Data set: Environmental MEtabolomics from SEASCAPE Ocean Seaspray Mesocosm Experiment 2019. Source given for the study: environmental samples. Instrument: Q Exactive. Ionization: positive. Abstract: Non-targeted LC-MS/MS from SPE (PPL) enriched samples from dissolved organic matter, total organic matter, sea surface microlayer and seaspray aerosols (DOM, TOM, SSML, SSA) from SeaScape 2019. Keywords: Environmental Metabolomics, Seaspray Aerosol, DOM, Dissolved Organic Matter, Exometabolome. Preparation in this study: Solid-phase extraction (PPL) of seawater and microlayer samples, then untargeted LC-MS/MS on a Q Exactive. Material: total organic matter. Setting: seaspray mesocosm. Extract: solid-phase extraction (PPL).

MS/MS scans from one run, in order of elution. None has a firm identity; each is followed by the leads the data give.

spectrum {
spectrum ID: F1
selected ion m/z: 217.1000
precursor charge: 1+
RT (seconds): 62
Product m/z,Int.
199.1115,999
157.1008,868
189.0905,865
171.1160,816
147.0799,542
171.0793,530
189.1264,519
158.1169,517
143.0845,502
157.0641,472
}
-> No confident formula. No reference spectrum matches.

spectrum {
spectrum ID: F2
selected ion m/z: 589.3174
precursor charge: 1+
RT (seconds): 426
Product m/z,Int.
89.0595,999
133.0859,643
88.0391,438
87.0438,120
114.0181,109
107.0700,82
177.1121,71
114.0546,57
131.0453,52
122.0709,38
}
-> Low-mass fragments fit 133.0859 C6H13O3+, 114.0546 C5H8NO2+, 114.0181 C4H4NO3+, 107.0700 C4H11O3+, 89.0595 C4H9O2+, 88.0391 C3H6NO2+, 87.0438 C4H7O2+. Formula candidates: C24H49N2O14+ (score 0.28, explains 96%). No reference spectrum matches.

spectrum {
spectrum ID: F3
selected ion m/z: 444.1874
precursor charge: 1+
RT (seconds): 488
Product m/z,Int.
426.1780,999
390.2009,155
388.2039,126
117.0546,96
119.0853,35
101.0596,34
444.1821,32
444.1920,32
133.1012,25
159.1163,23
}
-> Low-mass fragments fit 117.0546 C5H9O3+. No confident formula. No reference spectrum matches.
